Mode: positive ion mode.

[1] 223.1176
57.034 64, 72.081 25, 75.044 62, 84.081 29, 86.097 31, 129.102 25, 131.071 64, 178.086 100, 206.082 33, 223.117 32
Low-mass fragments fit 131.071 C6H11O3+, 129.102 C6H13N2O+, 86.097 C5H12N+, 84.081 C5H10N+, 75.044 C3H7O2+, 72.081 C4H10N+, 57.034 C3H5O+. Elutes at 24 s.

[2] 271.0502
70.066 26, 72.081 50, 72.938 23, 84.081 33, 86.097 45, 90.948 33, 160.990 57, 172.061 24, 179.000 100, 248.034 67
Probably not a sample metabolite as such: iron adduct ion, FeC10H17NO4+. Elutes at 72 s.

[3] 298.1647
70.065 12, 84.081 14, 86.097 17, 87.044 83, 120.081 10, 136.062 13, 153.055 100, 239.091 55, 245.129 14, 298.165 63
Mass differences fit C3H9N to 239.091. Likely formula C15H24NO5 ([M]+, ion C15H24NO5+). Elutes at 72 s.

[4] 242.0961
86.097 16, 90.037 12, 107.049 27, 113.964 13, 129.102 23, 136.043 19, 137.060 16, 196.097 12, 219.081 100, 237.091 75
Low-mass fragments fit 137.060 C8H9O2+, 129.102 C6H13N2O+, 107.049 C7H7O+, 86.097 C5H12N+. Elutes at 73 s.

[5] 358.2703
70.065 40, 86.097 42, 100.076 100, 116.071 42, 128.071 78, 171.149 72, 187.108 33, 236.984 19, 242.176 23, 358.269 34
Low-mass fragments fit 171.149 C9H19N2O+, 128.071 C6H10NO2+, 116.071 C5H10NO2+, 100.076 C5H10NO+, 86.097 C5H12N+, 70.065 C4H8N+. Formula candidates: C18H36N3O4+ (score 0.58, explains 86%). If right, neutral C18H35N3O4, [M+H]+. Elutes at 97 s.

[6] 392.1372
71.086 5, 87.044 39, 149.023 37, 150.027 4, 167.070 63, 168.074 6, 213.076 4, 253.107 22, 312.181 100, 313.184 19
Mass differences fit SO3 to 312.181. Low-mass fragments fit 87.044 C4H7O2+, 71.086 C5H11+. Formula candidates: C16H26NO8S+ (score 0.44, explains 76%). Elutes at 113 s.

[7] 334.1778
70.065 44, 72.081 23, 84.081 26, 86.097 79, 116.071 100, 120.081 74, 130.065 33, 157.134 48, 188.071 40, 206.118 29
Low-mass fragments fit 157.134 C8H17N2O+, 130.065 C9H8N+, 120.081 C8H10N+, 116.071 C5H10NO2+, 86.097 C5H12N+, 84.081 C5H10N+, 72.081 C4H10N+, 70.065 C4H8N+. Elutes at 123 s.

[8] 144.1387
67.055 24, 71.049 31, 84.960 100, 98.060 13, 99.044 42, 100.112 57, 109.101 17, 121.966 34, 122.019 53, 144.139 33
Mass differences fit H2O + NH3 to 109.101. Ion formula C8H18NO+; adduct and structure open. Much of the strong signal is not assigned to this ion. Elutes at 152 s.

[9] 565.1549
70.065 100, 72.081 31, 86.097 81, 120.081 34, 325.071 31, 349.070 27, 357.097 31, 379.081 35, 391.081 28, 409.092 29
Low-mass fragments fit 120.081 C8H10N+, 86.097 C5H12N+, 72.081 C4H10N+, 70.065 C4H8N+. Elutes at 157 s.

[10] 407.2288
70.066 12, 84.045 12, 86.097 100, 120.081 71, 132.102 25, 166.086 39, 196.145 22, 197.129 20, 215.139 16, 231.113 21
Tentatively Gln-Leu-Phe, CC(C)CC(NC(=O)C(N)CCC(N)=O)C(=O)NC(Cc1ccccc1)C(=O)O or a related isomer (C20H30N4O5, [M+H]+). Likely class: Polypeptides. Elutes at 165 s.

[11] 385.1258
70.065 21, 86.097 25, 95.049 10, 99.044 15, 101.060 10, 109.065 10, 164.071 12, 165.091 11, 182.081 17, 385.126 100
Low-mass fragments fit 165.091 C10H13O2+, 109.065 C7H9O+, 101.060 C5H9O2+, 99.044 C5H7O2+, 95.049 C6H7O+, 86.097 C5H12N+, 70.065 C4H8N+. Elutes at 187 s.

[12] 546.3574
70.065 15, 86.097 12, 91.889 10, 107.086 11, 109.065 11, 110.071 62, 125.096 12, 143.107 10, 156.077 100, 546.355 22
Low-mass fragments fit 156.077 C6H10N3O2+, 143.107 C8H15O2+, 125.096 C8H13O+, 110.071 C5H8N3+, 109.065 C7H9O+, 107.086 C8H11+, 86.097 C5H12N+, 70.065 C4H8N+. Elutes at 210 s.

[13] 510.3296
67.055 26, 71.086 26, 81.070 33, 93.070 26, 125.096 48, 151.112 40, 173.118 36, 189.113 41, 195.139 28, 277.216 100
Likely formula C24H44O10 ([M+NH4]+, ion C24H48NO10+). Elutes at 215 s.

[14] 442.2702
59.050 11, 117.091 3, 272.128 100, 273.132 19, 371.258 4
Best ion formula, uncertain: C25H36N3O4+. This spectrum alone may not be enough to confirm it. Elutes at 223 s.

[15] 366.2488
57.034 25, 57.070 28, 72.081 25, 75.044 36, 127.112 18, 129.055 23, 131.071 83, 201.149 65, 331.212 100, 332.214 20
Mass differences fit H2O + NH3 to 331.212. Best ion formula, uncertain: C17H36NO7+. Elutes at 249 s.

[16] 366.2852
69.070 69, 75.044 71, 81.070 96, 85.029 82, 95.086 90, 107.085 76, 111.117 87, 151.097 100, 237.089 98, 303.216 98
Best ion formula, uncertain: C18H40NO6+. Elutes at 268 s.
Candidates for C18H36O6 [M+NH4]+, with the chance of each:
  Lauryl glucoside, CCCCCCCCCCCCOC1OC(CO)C(O)C(O)C1O (0.25)
  9,10,12,13-Tetrahydroxyoctadecanoic acid, CCCCCC(O)C(O)CC(O)C(O)CCCCCCCC(=O)O (0.05)
  other (0.70)

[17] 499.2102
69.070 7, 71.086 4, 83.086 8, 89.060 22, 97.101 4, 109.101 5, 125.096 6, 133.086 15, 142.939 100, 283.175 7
Low-mass fragments fit 133.086 C6H13O3+, 125.096 C8H13O+, 109.101 C8H13+, 89.060 C4H9O2+, 83.086 C6H11+, 69.070 C5H9+. Elutes at 274 s.

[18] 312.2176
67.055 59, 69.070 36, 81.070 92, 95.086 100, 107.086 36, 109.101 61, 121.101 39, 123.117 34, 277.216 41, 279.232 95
Best ion formula, uncertain: C17H30NO4+. Elutes at 291 s.

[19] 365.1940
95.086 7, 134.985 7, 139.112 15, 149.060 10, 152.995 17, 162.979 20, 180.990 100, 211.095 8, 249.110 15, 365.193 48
Best ion formula, uncertain: C18H30NaO6+. This spectrum alone may not be enough to confirm it. Elutes at 292 s.

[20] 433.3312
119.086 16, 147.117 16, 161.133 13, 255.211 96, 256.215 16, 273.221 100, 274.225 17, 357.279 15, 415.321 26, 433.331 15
Mass differences fit H2O to 415.321. Tentatively Barbourgenin, CC1C2C(CC3C4CCC5CC(O)CCC5(C)C4CCC32C)OC12CCC(CO)CO2 or a related isomer (C27H44O4, [M+H]+). Elutes at 294 s.

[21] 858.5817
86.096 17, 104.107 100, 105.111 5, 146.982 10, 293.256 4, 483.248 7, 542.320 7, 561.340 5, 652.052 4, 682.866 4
Low-mass fragments fit 104.107 C5H14NO+, 86.096 C5H12N+. Elutes at 308 s.

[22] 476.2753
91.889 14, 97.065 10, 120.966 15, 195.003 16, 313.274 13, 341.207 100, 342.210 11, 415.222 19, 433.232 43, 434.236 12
Ion formula C21H44NNaO7P+; adduct and structure open. Elutes at 315 s.

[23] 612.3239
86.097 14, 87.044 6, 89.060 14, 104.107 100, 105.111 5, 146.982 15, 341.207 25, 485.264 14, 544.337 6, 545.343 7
Low-mass fragments fit 104.107 C5H14NO+, 89.060 C4H9O2+, 87.044 C4H7O2+, 86.097 C5H12N+. Elutes at 325 s.

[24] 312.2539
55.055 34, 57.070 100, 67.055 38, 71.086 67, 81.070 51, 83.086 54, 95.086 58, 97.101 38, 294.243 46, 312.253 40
Mass differences fit H2O to 294.243. Ion formula C18H34NO3+; adduct and structure open. This scan alone may not settle the call. Elutes at 338 s.

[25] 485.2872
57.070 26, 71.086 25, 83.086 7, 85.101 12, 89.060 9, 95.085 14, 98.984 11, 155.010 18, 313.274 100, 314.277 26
A weak lead: LPG 16:0, C22H45O9P, [M+H]+. Elutes at 345 s.

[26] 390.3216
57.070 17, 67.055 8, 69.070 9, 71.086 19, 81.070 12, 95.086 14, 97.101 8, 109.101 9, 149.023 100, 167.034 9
Best ion formula, uncertain: C21H44NO5+. This ion alone may not settle the call. Elutes at 347 s.

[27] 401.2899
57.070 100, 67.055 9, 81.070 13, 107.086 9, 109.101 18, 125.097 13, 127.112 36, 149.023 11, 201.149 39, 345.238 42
Likely formula C22H40O6 ([M+H]+, ion C22H41O6+). Elutes at 359 s.

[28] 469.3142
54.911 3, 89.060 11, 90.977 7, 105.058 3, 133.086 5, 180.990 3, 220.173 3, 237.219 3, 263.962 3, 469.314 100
Low-mass fragments fit 133.086 C6H13O3+, 89.060 C4H9O2+. Elutes at 382 s.

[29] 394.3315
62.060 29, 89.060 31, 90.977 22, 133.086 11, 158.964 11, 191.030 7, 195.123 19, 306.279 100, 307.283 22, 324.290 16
A weak lead: FA 18:2 amide of leucine, C24H43NO3, [M+H]+. This scan alone may not settle the call. Elutes at 412 s.

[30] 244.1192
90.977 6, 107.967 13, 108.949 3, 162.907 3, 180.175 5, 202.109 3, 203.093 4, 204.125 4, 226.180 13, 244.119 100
Mass differences fit C2H2O to 202.109. Elutes at 495 s.
